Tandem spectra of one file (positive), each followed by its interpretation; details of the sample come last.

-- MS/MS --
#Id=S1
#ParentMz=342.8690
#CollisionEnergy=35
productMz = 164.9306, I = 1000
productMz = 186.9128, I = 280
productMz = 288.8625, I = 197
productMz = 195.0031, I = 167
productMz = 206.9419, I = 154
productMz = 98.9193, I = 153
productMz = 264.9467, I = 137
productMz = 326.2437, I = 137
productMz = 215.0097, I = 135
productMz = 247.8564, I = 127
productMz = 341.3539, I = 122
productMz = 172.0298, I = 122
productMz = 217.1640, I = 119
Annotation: Reads as inorganic or metal-containing ion. tR 41 s.

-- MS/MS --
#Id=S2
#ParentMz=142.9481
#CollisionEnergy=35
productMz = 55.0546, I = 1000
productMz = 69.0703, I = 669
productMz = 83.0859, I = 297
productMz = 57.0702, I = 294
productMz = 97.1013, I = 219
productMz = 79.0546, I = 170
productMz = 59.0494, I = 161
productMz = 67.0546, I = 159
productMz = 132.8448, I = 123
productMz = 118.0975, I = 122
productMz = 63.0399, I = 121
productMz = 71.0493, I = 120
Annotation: Unassigned. tR 43 s.

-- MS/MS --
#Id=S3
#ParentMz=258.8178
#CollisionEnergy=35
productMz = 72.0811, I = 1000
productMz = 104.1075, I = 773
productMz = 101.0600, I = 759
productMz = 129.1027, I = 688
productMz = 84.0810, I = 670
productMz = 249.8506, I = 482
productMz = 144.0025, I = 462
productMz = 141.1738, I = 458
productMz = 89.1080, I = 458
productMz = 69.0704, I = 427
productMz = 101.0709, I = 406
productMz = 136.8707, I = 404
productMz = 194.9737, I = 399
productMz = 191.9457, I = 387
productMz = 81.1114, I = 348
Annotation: Reads as inorganic or metal-containing ion. This scan alone may not settle the call. The spectrum may be mixed. tR 43 s.

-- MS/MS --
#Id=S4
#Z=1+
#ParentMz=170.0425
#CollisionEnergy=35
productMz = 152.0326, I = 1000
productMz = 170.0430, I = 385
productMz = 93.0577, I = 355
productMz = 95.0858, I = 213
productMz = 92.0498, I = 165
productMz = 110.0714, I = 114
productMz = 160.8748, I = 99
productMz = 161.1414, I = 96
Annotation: Losses from the precursor: H2O to 152.0326. Likely glutamic acid, NC(CCC(=O)O)C(=O)O (C5H9NO4, [M+Na]+). tR 44 s.
Structure candidates for C5H9NO4 [M+Na]+, most likely first: glutamic acid, NC(CCC(=O)O)C(=O)O, p=0.85; not listed, p=0.15

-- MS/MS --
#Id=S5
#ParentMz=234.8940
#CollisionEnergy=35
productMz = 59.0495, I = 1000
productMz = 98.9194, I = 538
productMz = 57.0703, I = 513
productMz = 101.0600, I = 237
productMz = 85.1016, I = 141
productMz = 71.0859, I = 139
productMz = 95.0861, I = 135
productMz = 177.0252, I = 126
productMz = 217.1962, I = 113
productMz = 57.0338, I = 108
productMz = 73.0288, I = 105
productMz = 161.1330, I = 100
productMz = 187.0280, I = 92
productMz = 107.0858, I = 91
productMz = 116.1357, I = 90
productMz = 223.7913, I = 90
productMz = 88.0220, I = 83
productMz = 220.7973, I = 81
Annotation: No annotation. The spectrum may be mixed. tR 41 s.

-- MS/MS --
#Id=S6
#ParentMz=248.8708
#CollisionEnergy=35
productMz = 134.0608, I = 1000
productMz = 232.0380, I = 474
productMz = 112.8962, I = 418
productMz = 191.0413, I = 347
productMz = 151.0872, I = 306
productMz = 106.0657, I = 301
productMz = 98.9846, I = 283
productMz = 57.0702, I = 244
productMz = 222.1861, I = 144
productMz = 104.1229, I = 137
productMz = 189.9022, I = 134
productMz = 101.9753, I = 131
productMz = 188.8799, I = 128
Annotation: No confident match or formula. The spectrum may be mixed. tR 41 s.

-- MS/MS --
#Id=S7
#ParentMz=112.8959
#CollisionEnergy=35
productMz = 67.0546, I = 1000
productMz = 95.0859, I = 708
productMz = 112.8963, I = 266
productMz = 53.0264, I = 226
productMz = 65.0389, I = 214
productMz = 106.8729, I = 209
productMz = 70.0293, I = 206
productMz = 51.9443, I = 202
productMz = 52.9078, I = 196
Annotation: Unassigned. tR 40 s.

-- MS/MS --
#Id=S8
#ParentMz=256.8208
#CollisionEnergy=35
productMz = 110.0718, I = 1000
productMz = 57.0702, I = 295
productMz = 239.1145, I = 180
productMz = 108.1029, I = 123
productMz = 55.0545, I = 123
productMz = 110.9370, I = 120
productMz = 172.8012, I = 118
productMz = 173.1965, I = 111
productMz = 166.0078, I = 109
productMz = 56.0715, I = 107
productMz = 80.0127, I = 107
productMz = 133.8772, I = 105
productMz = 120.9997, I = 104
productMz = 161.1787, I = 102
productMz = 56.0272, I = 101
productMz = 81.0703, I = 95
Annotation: Reads as inorganic or metal-containing ion. This scan alone may not settle the call. The spectrum may be mixed. tR 42 s.

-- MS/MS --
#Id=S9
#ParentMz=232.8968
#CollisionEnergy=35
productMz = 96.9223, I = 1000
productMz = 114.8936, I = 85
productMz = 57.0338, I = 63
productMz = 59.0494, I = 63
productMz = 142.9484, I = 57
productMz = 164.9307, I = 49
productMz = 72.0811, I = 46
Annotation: Reads as inorganic or metal-containing ion. tR 40 s.

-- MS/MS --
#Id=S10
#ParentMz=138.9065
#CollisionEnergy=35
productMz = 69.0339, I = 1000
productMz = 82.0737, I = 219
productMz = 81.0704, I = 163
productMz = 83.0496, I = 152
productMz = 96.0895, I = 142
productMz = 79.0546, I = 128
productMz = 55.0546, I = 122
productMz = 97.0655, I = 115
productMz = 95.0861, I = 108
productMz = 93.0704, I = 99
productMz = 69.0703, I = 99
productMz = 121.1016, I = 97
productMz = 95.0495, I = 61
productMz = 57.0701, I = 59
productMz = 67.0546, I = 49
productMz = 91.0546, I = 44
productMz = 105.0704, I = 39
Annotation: Unassigned. The spectrum may be mixed. tR 43 s.

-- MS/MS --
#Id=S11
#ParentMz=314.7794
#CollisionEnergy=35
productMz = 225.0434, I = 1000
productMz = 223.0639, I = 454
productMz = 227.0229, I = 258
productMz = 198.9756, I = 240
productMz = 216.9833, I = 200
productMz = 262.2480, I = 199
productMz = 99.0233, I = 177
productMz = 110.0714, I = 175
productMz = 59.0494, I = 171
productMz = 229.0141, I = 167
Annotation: Reads as siloxane background ion. This scan alone may not settle the call. tR 43 s.

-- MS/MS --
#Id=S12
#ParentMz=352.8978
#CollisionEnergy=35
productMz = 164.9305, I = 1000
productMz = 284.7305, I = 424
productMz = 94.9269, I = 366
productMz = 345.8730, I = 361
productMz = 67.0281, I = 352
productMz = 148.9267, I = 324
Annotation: Reads as inorganic or metal-containing ion. tR 41 s.

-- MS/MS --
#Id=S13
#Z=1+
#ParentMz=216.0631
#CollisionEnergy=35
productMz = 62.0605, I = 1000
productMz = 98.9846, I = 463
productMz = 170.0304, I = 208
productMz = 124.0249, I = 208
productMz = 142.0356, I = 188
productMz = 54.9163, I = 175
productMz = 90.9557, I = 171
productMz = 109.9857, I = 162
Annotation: Main product ions: 98.9846 H4O4P+, 62.0605 C2H8NO+. Likely glycerol-3-phosphoethanolamine, NCCOP(=O)(O)OCC(O)CO (C5H14NO6P, [M+H]+). tR 44 s.
Structure candidates for C5H14NO6P [M+H]+, most likely first: glycerol-3-phosphoethanolamine, NCCOP(=O)(O)OCC(O)CO, p=0.76; not listed, p=0.24

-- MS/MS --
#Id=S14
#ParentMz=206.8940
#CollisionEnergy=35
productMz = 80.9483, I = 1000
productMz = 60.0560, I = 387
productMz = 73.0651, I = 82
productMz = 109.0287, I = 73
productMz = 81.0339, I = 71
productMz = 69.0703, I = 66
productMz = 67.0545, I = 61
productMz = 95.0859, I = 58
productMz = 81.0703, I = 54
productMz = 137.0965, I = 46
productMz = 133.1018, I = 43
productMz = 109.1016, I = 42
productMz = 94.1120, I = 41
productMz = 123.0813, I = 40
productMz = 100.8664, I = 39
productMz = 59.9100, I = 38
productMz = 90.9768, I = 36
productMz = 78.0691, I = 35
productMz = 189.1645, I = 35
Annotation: Probably not a sample metabolite as such: salt cluster ion, CHO2Cl2Na4+. tR 41 s.

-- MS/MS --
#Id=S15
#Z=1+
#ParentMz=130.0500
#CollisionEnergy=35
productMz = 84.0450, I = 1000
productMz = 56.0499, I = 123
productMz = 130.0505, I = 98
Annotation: Losses from the precursor: CH2O2 to 84.0450, C2H2O3 to 56.0499. C5H8NO3+; most likely C5H7NO3 as [M+H]+. No structure assigned. tR 44 s.
Structure candidates for C5H7NO3 [M+H]+, most likely first: Pyroglutamic acid, O=C1CCC(C(=O)O)N1, p=0.34; 3-methyl-4-oxoazetidine-2-carboxylic acid, CC1C(=O)NC1C(=O)O, p=0.06; 4-Oxoproline, O=C1CNC(C(=O)O)C1, p=0.04; not listed, p=0.56

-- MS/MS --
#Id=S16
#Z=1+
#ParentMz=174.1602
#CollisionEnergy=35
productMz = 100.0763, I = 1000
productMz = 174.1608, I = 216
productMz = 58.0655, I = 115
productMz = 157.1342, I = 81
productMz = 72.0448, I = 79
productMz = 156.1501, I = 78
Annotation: Fragment formulas: 100.0763 C5H10NO+, 58.0655 C3H8N+. Tentatively N-[3-(3-aminopropylamino)propyl]acetamide, CC(=O)NCCCNCCCN (C8H19N3O, [M+H]+). Class: Carboxylic acids and derivatives. tR 40 s.
Structure candidates for C8H19N3O [M+H]+, most likely first: N-[3-(3-aminopropylamino)propyl]acetamide, CC(=O)NCCCNCCCN, p=0.65; not listed, p=0.35

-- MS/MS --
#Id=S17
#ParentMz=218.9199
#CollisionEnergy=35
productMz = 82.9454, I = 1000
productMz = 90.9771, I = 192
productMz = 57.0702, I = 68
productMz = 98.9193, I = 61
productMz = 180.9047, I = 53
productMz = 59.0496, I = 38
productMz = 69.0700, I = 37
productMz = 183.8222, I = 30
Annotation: Reads as inorganic or metal-containing ion. tR 40 s.

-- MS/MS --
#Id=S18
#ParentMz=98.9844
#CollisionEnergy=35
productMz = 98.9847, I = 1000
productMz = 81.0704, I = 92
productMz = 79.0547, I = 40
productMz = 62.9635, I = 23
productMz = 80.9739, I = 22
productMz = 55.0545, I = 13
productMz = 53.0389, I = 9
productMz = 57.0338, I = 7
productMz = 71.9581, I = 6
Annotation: Losses from the precursor: H2O to 80.9739, 2 H2O to 62.9635. Best ion formula, uncertain: H4O4P+. Possibly formed in the source. tR 44 s.

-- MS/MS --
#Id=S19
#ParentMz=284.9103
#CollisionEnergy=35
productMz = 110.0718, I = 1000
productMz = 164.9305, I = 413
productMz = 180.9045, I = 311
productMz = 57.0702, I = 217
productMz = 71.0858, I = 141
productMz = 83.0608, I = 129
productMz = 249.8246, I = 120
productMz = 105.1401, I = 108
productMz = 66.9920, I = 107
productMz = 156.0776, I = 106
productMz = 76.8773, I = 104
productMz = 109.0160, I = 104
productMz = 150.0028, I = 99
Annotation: Reads as inorganic or metal-containing ion. This scan alone may not settle the call. tR 41 s.

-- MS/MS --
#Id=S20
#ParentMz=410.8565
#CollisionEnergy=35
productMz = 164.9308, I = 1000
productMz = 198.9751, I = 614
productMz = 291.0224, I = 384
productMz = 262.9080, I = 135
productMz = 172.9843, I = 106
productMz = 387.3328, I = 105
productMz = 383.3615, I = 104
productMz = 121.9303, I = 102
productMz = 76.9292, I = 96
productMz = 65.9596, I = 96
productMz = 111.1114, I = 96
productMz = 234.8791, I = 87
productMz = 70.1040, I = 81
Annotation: Reads as inorganic or metal-containing ion. tR 41 s.

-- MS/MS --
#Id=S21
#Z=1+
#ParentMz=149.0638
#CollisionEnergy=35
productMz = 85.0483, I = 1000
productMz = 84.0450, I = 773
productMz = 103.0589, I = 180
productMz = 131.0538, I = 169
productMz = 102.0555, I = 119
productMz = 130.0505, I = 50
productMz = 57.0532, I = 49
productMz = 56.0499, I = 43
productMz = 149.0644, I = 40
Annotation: Losses from the precursor: H2O to 131.0538, CH2O2 to 103.0589, CH2O2 + H2O to 85.0483. Composition C5H10NO4+; not identified further. The selected precursor is its M+1 isotope peak. tR 44 s.

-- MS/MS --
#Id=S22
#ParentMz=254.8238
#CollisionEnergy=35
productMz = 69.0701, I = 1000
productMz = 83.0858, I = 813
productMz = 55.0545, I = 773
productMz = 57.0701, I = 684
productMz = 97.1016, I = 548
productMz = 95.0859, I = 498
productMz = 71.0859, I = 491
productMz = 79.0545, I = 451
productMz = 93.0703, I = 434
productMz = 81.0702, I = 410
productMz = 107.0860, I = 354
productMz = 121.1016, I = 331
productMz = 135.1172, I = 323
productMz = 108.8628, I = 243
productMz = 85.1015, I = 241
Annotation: Probably not a sample metabolite as such: salt cluster ion, Cl4Na5+. This scan alone may not settle the call. The spectrum may be mixed. tR 42 s.

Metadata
Source: Vibrio cholerae
Mass spectrometer: Thermo Fusion Orbitrap
Strain: N16961 background
Method: rp pos
Material: bacterial cells
Dataset: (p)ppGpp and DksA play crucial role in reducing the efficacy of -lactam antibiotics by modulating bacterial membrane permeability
